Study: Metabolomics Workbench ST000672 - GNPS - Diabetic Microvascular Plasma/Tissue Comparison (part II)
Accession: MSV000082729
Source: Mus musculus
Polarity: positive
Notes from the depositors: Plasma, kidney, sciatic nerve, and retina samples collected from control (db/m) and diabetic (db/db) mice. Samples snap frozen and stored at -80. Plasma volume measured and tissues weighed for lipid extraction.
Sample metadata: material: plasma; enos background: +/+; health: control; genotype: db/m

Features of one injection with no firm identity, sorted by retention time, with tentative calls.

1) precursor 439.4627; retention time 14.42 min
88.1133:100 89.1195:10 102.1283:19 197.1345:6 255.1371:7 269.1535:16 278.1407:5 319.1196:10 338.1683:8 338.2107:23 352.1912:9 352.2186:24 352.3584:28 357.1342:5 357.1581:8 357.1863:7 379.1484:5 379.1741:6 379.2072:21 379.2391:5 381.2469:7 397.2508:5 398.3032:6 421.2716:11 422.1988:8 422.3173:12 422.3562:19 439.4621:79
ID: Best ion formula, uncertain: C28H59N2O+. (p = 0.56)

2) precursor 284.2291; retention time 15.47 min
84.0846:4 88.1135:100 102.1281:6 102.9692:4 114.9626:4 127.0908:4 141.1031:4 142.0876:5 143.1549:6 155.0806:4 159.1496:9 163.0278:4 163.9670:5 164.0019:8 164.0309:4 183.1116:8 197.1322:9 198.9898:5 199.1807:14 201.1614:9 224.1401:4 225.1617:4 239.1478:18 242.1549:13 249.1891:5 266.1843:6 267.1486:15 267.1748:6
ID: Low-mass fragments fit 102.1281 C6H16N+.

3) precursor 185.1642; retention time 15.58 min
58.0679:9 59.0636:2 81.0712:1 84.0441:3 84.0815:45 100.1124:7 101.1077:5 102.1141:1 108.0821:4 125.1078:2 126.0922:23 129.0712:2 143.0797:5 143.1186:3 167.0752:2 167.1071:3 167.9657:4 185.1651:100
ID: Precursor loses C3H9N to 126.0922. Best ion formula, uncertain: C10H21N2O+. (p = 0.89)

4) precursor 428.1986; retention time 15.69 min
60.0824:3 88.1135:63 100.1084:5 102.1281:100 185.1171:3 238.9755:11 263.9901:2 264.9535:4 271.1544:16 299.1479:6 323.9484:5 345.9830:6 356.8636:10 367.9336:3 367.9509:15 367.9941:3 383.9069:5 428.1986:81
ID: Low-mass fragments fit 102.1281 C6H16N+, 88.1135 C5H14N+.

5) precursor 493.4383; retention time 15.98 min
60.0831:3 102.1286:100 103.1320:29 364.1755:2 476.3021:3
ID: Low-mass fragments fit 102.1286 C6H16N+. Ranked ion formulas (unconfirmed): C30H57N2O3+ (47% of fragment height).

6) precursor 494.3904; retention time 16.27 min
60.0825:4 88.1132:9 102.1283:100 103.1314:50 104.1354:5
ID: Low-mass fragments fit 102.1283 C6H16N+, 88.1132 C5H14N+.

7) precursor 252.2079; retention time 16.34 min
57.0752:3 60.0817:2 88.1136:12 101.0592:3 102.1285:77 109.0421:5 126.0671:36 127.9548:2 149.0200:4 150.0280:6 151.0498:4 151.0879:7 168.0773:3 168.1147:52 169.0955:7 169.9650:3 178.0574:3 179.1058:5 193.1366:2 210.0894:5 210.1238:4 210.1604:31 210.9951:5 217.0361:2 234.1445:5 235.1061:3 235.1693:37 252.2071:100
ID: Precursor loses C3H6 to 210.1604. Low-mass fragments fit 102.1285 C6H16N+, 88.1136 C5H14N+. Ranked ion formulas (unconfirmed): C14H26N3O+ (65% of fragment height).

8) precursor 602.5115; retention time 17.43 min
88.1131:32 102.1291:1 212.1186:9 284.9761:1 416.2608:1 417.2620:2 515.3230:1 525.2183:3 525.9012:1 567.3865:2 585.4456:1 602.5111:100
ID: Low-mass fragments fit 88.1131 C5H14N+. Ranked ion formulas (unconfirmed): C38H68NO4+ (51% of fragment height).

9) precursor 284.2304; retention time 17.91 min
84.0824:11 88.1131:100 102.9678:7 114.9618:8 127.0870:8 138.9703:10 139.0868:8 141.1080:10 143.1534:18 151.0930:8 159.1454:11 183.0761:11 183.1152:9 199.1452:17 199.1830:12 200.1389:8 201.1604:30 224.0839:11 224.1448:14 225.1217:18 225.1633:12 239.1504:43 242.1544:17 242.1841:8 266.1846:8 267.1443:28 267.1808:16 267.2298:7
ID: Low-mass fragments fit 88.1131 C5H14N+.
